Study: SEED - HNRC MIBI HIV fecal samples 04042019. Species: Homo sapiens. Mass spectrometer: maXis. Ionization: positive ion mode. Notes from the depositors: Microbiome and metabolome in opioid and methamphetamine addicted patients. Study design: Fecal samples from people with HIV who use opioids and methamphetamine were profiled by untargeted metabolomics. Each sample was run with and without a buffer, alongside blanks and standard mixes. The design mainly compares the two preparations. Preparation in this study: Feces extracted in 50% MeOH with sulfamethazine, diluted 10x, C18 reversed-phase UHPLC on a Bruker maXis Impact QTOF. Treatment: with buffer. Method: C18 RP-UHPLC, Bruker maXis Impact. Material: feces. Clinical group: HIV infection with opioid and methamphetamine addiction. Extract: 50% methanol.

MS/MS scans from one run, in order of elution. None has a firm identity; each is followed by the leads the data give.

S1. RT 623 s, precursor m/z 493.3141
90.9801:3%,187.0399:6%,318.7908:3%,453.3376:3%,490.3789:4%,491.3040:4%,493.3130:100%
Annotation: Tentative composition C26H46NaO7+. Another ion of the same compound would help confirm this.

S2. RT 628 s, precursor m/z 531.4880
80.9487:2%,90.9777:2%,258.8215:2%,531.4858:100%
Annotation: Composition C32H64N2NaO2+; not identified further. Another ion of the same compound would help confirm this.

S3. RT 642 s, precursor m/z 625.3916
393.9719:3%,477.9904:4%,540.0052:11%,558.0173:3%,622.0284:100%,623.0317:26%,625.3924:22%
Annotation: Composition C32H58NaO10+; not identified further. Another ion of the same compound would help confirm this. Much of the strong signal is not assigned to this ion.

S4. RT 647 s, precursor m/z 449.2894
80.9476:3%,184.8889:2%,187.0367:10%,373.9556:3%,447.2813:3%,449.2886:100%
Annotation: Tentative composition C24H42NaO6+. Another ion of the same compound would help confirm this.

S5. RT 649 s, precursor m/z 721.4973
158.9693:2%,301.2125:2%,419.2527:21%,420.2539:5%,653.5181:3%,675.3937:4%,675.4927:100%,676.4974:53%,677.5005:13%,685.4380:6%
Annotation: Neutral losses: CH2O2 to 675.4927. Candidate ion formulas, none certain: C47H65N2O4+ 0.19. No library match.

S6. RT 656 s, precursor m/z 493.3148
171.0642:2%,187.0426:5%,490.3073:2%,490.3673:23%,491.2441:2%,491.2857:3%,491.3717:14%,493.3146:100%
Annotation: Composition C26H46NaO7+; not identified further. Another ion of the same compound would help confirm this.

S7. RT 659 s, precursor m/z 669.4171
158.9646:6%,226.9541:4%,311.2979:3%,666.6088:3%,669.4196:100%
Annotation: Tentative composition C34H62NaO11+. Another ion of the same compound would help confirm this.

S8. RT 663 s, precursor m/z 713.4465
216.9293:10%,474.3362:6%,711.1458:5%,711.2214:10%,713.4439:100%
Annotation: Tentative composition C36H66NaO12+. Another ion of the same compound would help confirm this.

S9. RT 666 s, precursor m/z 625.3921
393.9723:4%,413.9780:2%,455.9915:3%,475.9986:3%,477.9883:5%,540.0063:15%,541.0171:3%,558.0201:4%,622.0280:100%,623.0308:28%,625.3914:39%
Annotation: Tentative composition C32H58NaO10+. Another ion of the same compound would help confirm this. Much of the strong signal is not assigned to this ion.

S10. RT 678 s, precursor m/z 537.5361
281.2960:16% "C18H37N2+",282.2804:100% "C18H36NO+",283.2841:19%,299.3067:20% "C18H39N2O+",300.3103:5%,537.5352:3% "C34H69N2O2+ (precursor)"
Annotation: Tentatively N-[2-(hexadecanoylamino)ethyl]hexadecanamide, CCCCCCCCCCCCCCCC(=O)NCCNC(=O)CCCCCCCCCCCCCCC or a related isomer (C34H68N2O2, [M+H]+).
Candidates for C34H68N2O2 [M+H]+, with the chance of each: 0.68 N-[2-(hexadecanoylamino)ethyl]hexadecanamide, CCCCCCCCCCCCCCCC(=O)NCCNC(=O)CCCCCCCCCCCCCCC | 0.32 none of these

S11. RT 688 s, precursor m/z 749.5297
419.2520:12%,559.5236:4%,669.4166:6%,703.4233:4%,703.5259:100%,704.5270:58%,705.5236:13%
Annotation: Neutral losses: CH2O2 to 703.5259. Candidate ion formulas, none certain: C42H73N2O9+ 0.14. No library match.

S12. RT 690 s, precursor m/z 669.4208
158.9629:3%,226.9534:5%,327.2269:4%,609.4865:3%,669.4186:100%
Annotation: Composition C34H62NaO11+; not identified further. Another ion of the same compound would help confirm this.

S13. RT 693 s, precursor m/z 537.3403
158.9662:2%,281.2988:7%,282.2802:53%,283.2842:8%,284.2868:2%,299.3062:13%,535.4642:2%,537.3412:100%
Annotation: Composition C28H50NaO8+; not identified further. Another ion of the same compound would help confirm this.

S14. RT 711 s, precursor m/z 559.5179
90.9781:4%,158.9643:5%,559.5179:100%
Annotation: Reads as inorganic or metal-containing ion. A better scan would help confirm this.

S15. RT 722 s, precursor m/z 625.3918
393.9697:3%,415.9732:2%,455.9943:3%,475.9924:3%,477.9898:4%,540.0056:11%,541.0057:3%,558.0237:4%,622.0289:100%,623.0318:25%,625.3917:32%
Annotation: Tentative composition C32H58NaO10+. Another ion of the same compound would help confirm this. Much of the strong signal is not assigned to this ion.

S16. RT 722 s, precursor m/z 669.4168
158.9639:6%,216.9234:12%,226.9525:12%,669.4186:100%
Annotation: Tentative composition C34H62NaO11+. Another ion of the same compound would help confirm this.

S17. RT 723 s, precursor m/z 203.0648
136.0243:7%,159.0929:7% "C10H11N2+",163.0348:12% "C8H7N2S+",164.0390:6%,170.0833:7%,188.0412:22% "C10H8N2S+•",203.0652:100% "C11H11N2S+ (precursor)"
Annotation: Likely formula C11H10N2S ([M+H]+, ion C11H11N2S+).
Candidates, with the chance of each: 0.27 1,6-dimethyl-[1,3]thiazolo[3,2-a]benzimidazole, Cc1ccc2c(c1)nc1scc(C)n12 as [M+H]+ | 0.15 1,4-dimethyl-[1,3]thiazolo[3,2-a]benzimidazol-4-ium, Cc1csc2n1c1ccccc1[n+]2C as [M]+ | 0.10 Cc1ccc2nc3scc(C)n3c2c1 as [M+H]+ (in silico) | 0.48 none of these

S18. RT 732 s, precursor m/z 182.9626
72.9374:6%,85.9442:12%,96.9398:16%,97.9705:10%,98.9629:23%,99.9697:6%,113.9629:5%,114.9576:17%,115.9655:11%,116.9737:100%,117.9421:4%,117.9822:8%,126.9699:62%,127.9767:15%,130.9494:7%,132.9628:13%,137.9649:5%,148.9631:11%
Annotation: Reads as inorganic or metal-containing ion.

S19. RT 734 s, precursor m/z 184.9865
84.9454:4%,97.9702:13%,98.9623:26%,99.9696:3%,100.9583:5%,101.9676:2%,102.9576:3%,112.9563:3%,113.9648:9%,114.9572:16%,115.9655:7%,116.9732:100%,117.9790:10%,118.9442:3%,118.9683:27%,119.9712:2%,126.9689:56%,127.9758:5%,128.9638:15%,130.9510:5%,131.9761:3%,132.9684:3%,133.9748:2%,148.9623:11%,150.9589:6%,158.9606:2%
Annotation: Reads as inorganic or metal-containing ion.
